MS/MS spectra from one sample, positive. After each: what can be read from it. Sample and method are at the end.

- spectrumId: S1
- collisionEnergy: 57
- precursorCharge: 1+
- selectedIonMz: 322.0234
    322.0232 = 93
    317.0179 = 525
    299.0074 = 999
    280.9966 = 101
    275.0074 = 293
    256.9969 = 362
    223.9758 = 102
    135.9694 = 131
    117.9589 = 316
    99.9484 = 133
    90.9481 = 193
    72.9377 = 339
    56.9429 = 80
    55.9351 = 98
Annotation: Reads as inorganic or metal-containing ion. RT 45 s.

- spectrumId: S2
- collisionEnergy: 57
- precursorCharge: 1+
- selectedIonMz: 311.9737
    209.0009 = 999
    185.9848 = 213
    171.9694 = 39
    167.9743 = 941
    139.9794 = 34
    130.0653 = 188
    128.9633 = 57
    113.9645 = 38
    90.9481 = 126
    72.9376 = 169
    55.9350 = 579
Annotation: Reads as inorganic or metal-containing ion. RT 29 s.

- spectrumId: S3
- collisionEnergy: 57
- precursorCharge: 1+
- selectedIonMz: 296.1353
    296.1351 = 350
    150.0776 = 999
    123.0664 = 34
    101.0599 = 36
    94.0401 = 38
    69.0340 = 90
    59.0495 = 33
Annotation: Neutral losses: C6H10O4 to 150.0776. Likely formula C12H17N5O4 ([M+H]+, ion C12H18N5O4+). RT 41 s.
Possible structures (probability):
  N(6),2'-O-dimethyladenosine, CNc1ncnc2c1ncn2C1OC(CO)C(O)C1OC as [M+H]+ 13%
  CNc1ncnc2c1ncn2C1OC(CO)C(OC)C1O as [M+H]+ 7%
  COC1C(O)C(CO)OC1[n+]1cn(C)c2c(N)ncnc21 as [M]+ 3%
  other 77%

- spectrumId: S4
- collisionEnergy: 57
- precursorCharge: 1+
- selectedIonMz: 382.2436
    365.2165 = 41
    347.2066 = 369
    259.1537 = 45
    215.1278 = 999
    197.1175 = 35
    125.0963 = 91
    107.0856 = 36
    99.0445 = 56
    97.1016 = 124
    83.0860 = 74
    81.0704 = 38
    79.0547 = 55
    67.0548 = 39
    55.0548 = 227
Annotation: Neutral losses: H2O + NH3 to 347.2066. Ion formula probably C17H36NO8+. This ion alone may not settle the call. Much of the strong signal is not assigned to this ion. RT 31 s.

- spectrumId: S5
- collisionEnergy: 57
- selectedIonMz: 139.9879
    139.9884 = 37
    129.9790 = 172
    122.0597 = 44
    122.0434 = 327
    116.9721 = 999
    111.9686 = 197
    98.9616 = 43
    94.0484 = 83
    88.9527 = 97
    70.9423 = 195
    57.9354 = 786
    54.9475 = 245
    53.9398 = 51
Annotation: Reads as inorganic or metal-containing ion. RT 42 s.

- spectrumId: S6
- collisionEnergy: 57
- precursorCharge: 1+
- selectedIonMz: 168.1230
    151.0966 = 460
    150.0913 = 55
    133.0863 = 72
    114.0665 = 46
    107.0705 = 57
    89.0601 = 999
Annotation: Neutral losses: NH3 to 151.0966. Fragment formulas: 151.0966 C6H15O4+, 133.0863 C6H13O3+, 107.0705 C4H11O3+, 89.0601 C4H9O2+. [M+NH4]+ of C6H14O4, probably Triethylene glycol, OCCOCCOCCO. Class: Organooxygen compounds. RT 35 s.
Possible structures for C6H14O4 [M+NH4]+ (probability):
  Triethylene glycol, OCCOCCOCCO 81%
  other 19%

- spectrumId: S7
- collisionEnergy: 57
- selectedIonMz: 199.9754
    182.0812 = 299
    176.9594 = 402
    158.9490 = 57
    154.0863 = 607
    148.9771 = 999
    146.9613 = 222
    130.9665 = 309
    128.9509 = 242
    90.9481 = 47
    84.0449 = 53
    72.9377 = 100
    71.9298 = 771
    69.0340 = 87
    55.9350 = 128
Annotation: Reads as inorganic or metal-containing ion. RT 40 s.

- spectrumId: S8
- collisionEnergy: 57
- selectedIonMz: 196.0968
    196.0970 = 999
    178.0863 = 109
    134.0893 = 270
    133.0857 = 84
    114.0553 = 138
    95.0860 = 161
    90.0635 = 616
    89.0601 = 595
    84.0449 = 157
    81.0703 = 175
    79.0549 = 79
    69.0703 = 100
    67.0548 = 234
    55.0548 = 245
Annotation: Neutral losses: C5H7NO3 to 67.0548. Fragment formulas: 89.0601 C4H9O2+, 81.0703 C6H9+, 67.0548 C5H7+, 55.0548 C4H7+. Ion formula probably C10H14NO3+. The spectrum may be mixed. RT 36 s.

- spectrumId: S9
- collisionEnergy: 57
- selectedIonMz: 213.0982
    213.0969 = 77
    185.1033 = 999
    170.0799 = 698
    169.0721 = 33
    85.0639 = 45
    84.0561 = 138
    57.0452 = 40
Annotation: Neutral losses: CO to 185.1033, C5H7NO3 to 84.0561. [M+H]+ of C8H12N4O3, probably CN(C=O)c1c(N)n(C)c(=O)n(C)c1=O. Class: Diazines. RT 35 s.
Possible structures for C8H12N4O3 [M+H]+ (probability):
  CN(C=O)c1c(N)n(C)c(=O)n(C)c1=O 72%
  other 28%

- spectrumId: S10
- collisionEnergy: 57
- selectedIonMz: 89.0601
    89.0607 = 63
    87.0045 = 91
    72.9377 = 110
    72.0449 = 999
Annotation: Ion formula C4H9O2+; adduct and structure open. Possibly formed in the source. Much of the strong signal is not assigned to this ion. RT 35 s.

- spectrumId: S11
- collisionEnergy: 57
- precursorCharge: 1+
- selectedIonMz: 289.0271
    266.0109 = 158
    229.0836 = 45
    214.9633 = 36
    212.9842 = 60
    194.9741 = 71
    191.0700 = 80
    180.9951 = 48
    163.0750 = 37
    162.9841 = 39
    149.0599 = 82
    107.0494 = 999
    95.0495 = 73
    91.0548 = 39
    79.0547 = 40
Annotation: By mass alone: 107.0494 C7H7O+. Formula: undetermined. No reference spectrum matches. RT 32 s.

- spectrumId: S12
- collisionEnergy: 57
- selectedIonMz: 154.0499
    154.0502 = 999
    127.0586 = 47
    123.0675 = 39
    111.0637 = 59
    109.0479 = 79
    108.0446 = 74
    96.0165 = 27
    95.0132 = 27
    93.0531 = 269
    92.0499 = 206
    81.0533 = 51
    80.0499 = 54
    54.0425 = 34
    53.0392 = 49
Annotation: Likely formula C7H7NO3 ([M+H]+, ion C7H8NO3+). The spectrum may be mixed. RT 49 s.

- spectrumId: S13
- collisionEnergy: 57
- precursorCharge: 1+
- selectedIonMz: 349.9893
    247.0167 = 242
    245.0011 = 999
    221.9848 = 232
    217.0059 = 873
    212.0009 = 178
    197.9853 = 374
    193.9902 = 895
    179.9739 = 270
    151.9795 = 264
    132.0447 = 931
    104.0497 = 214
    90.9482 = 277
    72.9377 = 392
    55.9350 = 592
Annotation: By mass alone: 104.0497 C7H6N+. Formula: undetermined. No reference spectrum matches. RT 31 s.

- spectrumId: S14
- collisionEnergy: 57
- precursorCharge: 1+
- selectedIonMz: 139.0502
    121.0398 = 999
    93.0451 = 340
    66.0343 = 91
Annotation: Neutral losses: H2O to 121.0398, CH2O2 to 93.0451. Peaks explained: 121.0398 C6H5N2O+, 93.0451 C5H5N2+, 66.0343 C4H4N+. [M+H]+ of C6H6N2O2; probably Urocanic acid, O=C(O)C=Cc1cnc[nH]1 or a near isomer. Class: Azoles. RT 36 s.
Possible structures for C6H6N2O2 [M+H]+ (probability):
  Urocanic acid, O=C(O)C=Cc1cnc[nH]1 39%
  other 61%

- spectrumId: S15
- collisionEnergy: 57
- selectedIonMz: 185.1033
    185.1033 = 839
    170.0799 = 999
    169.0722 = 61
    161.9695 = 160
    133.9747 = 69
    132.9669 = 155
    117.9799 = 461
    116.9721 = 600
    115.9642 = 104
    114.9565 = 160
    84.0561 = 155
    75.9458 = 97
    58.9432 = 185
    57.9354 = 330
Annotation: Ion formula C7H13N4O2+; adduct and structure open. Possibly formed in the source. Much of the strong signal is not assigned to this ion. The spectrum may be mixed. RT 36 s.

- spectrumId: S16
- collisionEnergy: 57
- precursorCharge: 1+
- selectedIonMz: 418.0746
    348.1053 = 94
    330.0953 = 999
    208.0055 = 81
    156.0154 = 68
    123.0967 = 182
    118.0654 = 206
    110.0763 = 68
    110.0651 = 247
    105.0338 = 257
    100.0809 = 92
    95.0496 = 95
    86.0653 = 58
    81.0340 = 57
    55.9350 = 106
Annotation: By mass alone: 118.0654 C8H8N+, 95.0496 C6H7O+, 81.0340 C5H5O+. Formula: undetermined. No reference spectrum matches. RT 48 s.

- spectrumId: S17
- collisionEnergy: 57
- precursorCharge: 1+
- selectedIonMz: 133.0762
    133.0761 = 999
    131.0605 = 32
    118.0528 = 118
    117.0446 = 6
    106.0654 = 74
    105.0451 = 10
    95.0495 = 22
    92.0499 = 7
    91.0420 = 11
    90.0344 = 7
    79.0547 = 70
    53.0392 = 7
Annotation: Neutral losses: HCN to 106.0654. Main product ions: 106.0654 C7H8N+, 79.0547 C6H7+. [M+H]+ of C8H8N2, probably 5-Methylbenzimidazole, Cc1ccc2nc[nH]c2c1. RT 33 s.
Possible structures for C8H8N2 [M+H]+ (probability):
  5-Methylbenzimidazole, Cc1ccc2nc[nH]c2c1 71%
  4-methyl-1H-benzimidazole, Cc1cccc2[nH]cnc12 8%
  other 21%

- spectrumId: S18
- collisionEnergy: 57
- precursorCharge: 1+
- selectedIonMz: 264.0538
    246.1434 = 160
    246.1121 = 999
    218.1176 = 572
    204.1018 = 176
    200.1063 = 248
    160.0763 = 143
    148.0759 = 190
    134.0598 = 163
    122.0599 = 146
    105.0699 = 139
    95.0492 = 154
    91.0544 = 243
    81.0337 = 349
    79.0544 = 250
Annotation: By mass alone: 122.0599 C7H8NO+, 105.0699 C8H9+, 95.0492 C6H7O+, 91.0544 C7H7+, 81.0337 C5H5O+, 79.0544 C6H7+. Possible markers: 91.0544 (benzyl or tropylium). Formula: undetermined. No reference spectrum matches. RT 32 s.

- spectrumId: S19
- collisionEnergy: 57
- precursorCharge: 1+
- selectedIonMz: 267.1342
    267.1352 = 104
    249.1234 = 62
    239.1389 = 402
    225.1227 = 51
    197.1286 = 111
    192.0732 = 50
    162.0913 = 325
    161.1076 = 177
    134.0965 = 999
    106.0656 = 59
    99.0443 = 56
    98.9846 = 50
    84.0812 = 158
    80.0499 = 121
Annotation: Neutral losses: CO to 239.1389. Fragment formulas: 239.1389 C12H19N2O3+, 134.0965 C9H12N+. Likely formula C13H18N2O4 ([M+H]+, ion C13H19N2O4+). Class: Carboxylic acids and derivatives. RT 44 s.
Possible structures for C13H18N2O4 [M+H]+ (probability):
  CC(=O)NC(CCCCn1cccc1C=O)C(=O)O (in silico) 22%
  other 78%

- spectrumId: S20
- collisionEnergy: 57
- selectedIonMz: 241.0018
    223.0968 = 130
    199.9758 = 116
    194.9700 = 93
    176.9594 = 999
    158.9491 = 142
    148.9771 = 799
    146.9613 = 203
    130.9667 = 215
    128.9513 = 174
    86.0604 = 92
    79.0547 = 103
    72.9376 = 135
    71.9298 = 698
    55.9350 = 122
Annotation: Reads as inorganic or metal-containing ion. RT 41 s.

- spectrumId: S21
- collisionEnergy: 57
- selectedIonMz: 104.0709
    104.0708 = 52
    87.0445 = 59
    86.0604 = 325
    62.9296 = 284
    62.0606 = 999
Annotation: Neutral losses: H2O to 86.0604, C2H2O to 62.0606. Fragments: 87.0445 C4H7O2+, 86.0604 C4H8NO+, 62.0606 C2H8NO+. [M+H]+ of C4H9NO2, probably N-(2-Hydroxyethyl)acetamide, CC(=O)NCCO. Class: Organonitrogen compounds. RT 39 s.
Possible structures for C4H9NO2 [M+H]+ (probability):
  N-(2-Hydroxyethyl)acetamide, CC(=O)NCCO 71%
  other 29%

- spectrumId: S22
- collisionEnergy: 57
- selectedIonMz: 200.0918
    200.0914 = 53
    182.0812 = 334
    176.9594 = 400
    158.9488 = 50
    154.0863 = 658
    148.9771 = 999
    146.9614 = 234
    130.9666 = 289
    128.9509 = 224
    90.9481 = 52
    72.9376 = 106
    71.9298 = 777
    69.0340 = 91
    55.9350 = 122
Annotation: Neutral losses: H2O to 182.0812, CH2O2 to 154.0863. Main product ions: 182.0812 C9H12NO3+, 154.0863 C8H12NO2+. Ion formula probably C9H14NO4+. Much of the strong signal is not assigned to this ion. The spectrum may be mixed. RT 40 s.

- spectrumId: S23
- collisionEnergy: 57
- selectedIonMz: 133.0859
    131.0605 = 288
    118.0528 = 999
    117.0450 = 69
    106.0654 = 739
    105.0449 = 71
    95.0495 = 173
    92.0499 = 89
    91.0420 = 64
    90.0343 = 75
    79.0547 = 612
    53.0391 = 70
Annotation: Neutral losses: 3 H2O to 79.0547. Formula: undetermined. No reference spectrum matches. The spectrum may be mixed. RT 34 s.

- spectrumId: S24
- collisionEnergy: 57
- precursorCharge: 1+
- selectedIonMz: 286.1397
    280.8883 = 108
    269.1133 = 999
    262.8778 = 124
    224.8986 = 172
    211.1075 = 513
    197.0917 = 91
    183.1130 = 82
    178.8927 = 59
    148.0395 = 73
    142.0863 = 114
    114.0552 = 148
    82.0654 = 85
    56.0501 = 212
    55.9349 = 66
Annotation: Neutral losses: NH3 to 269.1133, C2H5NO2 to 211.1075. Ion formula probably C12H20N3O5+. RT 39 s.

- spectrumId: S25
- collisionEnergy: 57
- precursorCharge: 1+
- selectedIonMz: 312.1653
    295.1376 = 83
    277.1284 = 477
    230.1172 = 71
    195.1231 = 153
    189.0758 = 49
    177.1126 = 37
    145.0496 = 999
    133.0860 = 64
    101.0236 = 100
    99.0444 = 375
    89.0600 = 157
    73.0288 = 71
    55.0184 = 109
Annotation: Neutral losses: H2O + NH3 to 277.1284. Fragment formulas: 277.1284 C12H21O7+, 145.0496 C6H9O4+, 99.0444 C5H7O2+. Ion formula probably C12H26NO8+. RT 37 s.

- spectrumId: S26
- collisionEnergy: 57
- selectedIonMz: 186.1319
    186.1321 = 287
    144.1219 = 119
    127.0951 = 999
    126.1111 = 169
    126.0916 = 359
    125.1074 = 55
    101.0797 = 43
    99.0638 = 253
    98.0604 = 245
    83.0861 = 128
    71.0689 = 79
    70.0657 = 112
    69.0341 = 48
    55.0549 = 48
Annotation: Neutral losses: C2H2O to 144.1219, C2H4O2 to 126.1111. Ion formula C9H17N2O2+; adduct and structure open. The selected precursor is its M+1 isotope peak. RT 43 s.

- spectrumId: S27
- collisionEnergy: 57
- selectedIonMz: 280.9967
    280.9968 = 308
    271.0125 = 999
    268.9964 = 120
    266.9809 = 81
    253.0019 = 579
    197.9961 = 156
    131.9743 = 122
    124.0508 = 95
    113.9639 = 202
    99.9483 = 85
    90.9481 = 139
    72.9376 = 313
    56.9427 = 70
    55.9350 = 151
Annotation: Neutral losses: CO to 253.0019. Formula: undetermined. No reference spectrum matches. RT 36 s.

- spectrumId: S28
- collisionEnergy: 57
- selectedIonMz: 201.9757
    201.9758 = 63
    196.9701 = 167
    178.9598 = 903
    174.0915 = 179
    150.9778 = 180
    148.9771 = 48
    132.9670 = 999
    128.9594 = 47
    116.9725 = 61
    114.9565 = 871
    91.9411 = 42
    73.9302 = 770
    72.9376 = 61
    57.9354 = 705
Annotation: Reads as inorganic or metal-containing ion. RT 41 s.

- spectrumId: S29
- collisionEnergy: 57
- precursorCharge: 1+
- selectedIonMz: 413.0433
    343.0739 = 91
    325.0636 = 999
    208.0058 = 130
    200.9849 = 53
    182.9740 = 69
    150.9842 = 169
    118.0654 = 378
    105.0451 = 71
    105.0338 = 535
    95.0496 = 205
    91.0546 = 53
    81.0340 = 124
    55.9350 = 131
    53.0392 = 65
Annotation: Probably not a sample metabolite as such: iron adduct ion, FeC18H17N2O6+. RT 47 s.

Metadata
Instrument: Thermo Q Exactive HF hybrid Orbitrap
Material: bacterial growth medium
Medium: Brain Heart Infusion
Run type: medium control
Sample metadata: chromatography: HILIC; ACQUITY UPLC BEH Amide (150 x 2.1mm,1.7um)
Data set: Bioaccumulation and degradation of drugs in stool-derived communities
